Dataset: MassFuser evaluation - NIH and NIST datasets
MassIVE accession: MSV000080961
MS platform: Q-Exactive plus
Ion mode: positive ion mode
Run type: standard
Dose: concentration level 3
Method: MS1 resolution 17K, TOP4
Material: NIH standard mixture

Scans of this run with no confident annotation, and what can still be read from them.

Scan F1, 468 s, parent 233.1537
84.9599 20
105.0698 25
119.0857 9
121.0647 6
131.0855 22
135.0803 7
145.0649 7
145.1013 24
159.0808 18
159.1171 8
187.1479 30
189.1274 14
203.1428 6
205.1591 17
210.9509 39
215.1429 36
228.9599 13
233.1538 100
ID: Ion formula C15H21O2+; adduct and structure open. (p = 1.00).
Peaks:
  233.1538 = precursor
  215.1429 = C15H19O+ (loss of H2O)
  205.1591 = C14H21O+ (loss of CO)
  203.1428 = C14H19O+ (loss of CH2O)
  189.1274 = C13H17O+ (loss of C2H4O)
  187.1479 = C14H19+ (loss of CH2O2)
  159.1171 = C12H15+ (loss of C3H6O2)
  159.0808 = C11H11O+ (loss of C4H10O)
  145.1013 = C11H13+ (loss of C4H8O2)
  145.0649 = C10H9O+ (loss of C5H12O)
  135.0803 = C9H11O+ (loss of C6H10O)
  131.0855 = C10H11+
  121.0647 = C8H9O+
  119.0857 = C9H11+
  105.0698 = C8H9+

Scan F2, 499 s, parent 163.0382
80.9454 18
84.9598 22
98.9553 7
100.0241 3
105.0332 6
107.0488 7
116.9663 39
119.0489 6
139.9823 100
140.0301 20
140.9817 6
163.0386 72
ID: Ion formula probably C9H7O3+. This scan alone may not settle the call. Some main peaks are unassigned, so the spectrum may be mixed.

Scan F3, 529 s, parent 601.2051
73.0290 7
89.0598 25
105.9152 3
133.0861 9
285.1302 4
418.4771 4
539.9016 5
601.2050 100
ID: Tentative formulas, best first: C32H34NaO10+ 0.09. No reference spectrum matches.

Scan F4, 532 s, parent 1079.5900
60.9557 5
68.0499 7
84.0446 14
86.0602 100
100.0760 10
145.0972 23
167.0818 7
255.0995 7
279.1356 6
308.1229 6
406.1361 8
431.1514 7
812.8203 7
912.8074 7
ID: Tentatively Pneumocandin A0, CCC(C)CC(C)CCCCCCCCC(=O)NC1CC(O)C(O)NC(=O)C2C(O)C(C)CN2C(=O)C(C(O)CC(N)=O)NC(=O)C(C(O)C(O)c2ccc(O)cc2)NC(=O)C2CC(O)CN2C(=O)C(C(C)O)NC1=O or a related isomer (C51H82N8O17, [M+H]+). (p = 0.54).
Peaks:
  255.0995 = C12H11N6O+
  167.0818 = C8H11N2O2+
  145.0972 = C6H13N2O2+
  100.0760 = C5H10NO+
  86.0602 = C4H8NO+
  84.0446 = C4H6NO+
  68.0499 = C4H6N+
Structure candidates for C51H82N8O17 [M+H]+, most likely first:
  Pneumocandin A0, CCC(C)CC(C)CCCCCCCCC(=O)NC1CC(O)C(O)NC(=O)C2C(O)C(C)CN2C(=O)C(C(O)CC(N)=O)NC(=O)C(C(O)C(O)c2ccc(O)cc2)NC(=O)C2CC(O)CN2C(=O)C(C(C)O)NC1=O, p=54%
  aculeacin A, CCCCCCCCCCCCCCCC(=O)NC1CC(O)C(O)NC(=O)C2C(O)C(C)CN2C(=O)C(C(O)CC(N)=O)NC(=O)C(C(O)C(O)c2ccc(O)cc2)NC(=O)C2CC(O)CN2C(=O)C(C(C)O)NC1=O, p=11%
  CCC(C)CC(C)CCCCCCCCC(=O)NC1CC(=O)NC(C(C)O)C(=O)N2CC(O)CC2C(=O)NC(C(O)C(O)c2ccc(O)cc2)C(=O)NC(C(O)CC(N)=O)C(=O)N2CC(C)C(O)C2C(=O)NC(O)C1O, p=4%
  none of these, p=31%

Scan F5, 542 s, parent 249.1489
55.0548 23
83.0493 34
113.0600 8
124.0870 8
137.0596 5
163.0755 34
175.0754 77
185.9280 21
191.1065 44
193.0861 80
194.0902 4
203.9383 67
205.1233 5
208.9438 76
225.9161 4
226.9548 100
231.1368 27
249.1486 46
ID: Ion C15H21O3+, likely [M+H]+ of C15H20O3; structure open. (p = 0.78).
Peaks:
  249.1486 = precursor
  231.1368 = C15H19O2+ (loss of H2O)
  205.1233 = C13H17O2+ (loss of C2H4O)
  193.0861 = C11H13O3+ (loss of C4H8)
  191.1065 = C12H15O2+ (loss of C3H6O)
  175.0754 = C11H11O2+ (loss of C4H10O)
  163.0755 = C10H11O2+ (loss of C5H10O)
  137.0596 = C8H9O2+
  113.0600 = C6H9O2+
  83.0493 = C5H7O+
  55.0548 = C4H7+

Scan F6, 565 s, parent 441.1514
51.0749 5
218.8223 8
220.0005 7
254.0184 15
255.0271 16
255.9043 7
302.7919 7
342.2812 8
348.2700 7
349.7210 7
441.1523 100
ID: Ion formula probably C22H26NaO8+.

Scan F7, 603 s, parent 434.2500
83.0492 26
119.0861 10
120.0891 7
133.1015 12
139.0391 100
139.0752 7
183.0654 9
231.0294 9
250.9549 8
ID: Formula: undetermined. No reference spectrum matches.

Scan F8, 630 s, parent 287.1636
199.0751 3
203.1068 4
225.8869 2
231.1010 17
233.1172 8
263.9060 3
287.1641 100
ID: Ion formula probably C18H23O3+. (p = 0.72).
Peaks:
  287.1641 = precursor
  233.1172 = C14H17O3+ (loss of C4H6)
  231.1010 = C14H15O3+ (loss of C4H8)
  203.1068 = C13H15O2+ (loss of C5H8O)
  199.0751 = C13H11O2+ (loss of C5H12O)
Structure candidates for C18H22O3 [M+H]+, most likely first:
  CCCc1cc(=O)oc2c(C)c3c(cc12)CCC(C)(C)O3, p=11%
  none of these, p=89%

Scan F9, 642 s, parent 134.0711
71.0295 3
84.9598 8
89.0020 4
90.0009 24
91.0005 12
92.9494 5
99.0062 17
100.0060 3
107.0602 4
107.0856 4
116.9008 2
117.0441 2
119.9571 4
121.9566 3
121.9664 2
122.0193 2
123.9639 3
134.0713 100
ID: Ion formula probably C7H8N3+. The call may need more than this one scan.

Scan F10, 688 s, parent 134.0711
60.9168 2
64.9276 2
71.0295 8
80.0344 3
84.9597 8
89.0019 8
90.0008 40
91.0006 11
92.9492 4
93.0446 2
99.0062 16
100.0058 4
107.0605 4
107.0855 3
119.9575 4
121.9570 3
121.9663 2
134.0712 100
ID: Ion formula probably C7H8N3+. The call may need more than this one scan.

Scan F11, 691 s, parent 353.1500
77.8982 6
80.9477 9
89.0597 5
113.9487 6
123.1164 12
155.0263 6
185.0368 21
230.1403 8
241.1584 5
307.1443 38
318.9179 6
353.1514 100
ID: Ion formula probably C20H21N2O4+. (p = 0.75).
Peaks:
  353.1514 = precursor
  307.1443 = C19H19N2O2+ (loss of CH2O2)
  241.1584 = C17H21O+
  230.1403 = C14H18N2O+•
  123.1164 = C9H15+

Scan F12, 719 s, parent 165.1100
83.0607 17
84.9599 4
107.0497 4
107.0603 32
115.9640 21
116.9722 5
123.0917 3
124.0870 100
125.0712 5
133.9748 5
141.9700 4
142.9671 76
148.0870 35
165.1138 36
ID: Formula: undetermined. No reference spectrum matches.

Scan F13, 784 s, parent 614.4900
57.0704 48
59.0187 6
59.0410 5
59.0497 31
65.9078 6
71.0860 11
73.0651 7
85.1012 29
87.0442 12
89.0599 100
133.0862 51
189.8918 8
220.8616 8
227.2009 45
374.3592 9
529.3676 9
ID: Formula: undetermined. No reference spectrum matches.

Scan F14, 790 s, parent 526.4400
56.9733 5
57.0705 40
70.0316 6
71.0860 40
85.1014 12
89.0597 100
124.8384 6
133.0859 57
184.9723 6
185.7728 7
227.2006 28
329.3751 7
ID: Formula: undetermined. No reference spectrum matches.

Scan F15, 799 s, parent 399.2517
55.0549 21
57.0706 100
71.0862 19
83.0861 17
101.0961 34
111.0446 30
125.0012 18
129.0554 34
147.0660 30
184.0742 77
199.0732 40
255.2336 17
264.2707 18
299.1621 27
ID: Formula: undetermined. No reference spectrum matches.

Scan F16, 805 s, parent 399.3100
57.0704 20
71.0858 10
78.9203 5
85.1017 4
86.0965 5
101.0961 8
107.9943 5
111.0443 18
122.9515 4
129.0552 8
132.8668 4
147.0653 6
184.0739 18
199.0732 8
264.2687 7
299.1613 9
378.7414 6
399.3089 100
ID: Formula: undetermined. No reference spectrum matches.

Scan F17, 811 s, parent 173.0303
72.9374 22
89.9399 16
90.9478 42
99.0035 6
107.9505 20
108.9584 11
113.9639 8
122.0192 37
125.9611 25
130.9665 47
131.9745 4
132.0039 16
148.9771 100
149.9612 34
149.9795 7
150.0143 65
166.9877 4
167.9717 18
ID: Likely inorganic or metal-containing ion. (p = 0.80)

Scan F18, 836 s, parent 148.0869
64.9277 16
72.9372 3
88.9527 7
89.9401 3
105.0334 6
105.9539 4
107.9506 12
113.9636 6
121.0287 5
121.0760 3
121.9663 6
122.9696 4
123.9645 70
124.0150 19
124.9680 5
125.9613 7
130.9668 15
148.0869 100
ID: Ion formula probably C8H10N3+. The call may need more than this one scan.

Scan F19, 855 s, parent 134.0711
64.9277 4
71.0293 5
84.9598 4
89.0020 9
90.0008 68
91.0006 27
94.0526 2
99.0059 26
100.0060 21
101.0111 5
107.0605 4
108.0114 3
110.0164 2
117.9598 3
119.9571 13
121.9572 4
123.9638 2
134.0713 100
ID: Ion formula probably C7H8N3+. The call may need more than this one scan. Some main peaks are unassigned, so the spectrum may be mixed.

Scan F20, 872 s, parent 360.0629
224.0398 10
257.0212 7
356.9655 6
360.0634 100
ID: Ion formula probably C20H14N3S2+. (p = 0.51).
Peaks:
  360.0634 = precursor
  257.0212 = C13H9N2S2+
  224.0398 = C13H8N2S+•
Structure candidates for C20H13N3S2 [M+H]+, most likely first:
  c1ccc(-c2nnc3c(-c4ccsc4)cc(-c4ccsc4)cn23)cc1, p=22%
  none of these, p=78%

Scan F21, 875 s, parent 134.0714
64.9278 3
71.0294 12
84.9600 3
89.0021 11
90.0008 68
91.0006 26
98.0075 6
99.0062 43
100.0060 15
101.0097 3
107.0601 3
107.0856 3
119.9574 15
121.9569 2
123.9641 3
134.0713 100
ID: Ion formula probably C7H8N3+. The call may need more than this one scan. Some main peaks are unassigned, so the spectrum may be mixed.

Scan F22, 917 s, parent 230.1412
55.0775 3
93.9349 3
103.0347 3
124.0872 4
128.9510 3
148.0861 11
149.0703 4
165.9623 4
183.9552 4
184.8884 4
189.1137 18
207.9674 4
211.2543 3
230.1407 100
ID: Ion formula probably C12H16N5+. The call may need more than this one scan. (p = 0.83).
Peaks:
  230.1407 = precursor
  189.1137 = C10H13N4+ (loss of C2H3N)
  149.0703 = C6H7N5+•
  148.0861 = C8H10N3+ (loss of C4H6N2)
  124.0872 = C6H10N3+

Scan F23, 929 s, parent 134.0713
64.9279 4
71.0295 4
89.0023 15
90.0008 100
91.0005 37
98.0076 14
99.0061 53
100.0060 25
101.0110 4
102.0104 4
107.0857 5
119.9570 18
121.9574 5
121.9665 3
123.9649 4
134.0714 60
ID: Ion formula probably C7H8N3+. The call may need more than this one scan. Some main peaks are unassigned, so the spectrum may be mixed.

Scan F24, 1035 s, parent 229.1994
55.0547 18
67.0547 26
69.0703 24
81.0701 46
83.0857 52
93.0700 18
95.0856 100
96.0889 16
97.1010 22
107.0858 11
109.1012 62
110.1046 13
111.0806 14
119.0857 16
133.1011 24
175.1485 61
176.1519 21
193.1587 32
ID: Formula: undetermined. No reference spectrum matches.

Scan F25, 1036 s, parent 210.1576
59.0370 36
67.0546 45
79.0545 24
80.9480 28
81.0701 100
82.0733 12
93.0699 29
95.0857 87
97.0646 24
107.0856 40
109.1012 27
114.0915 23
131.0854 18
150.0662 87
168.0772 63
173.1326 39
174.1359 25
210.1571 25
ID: Ion formula probably C13H21O2+. The selected precursor is its M+1 isotope peak. (p = 0.86)
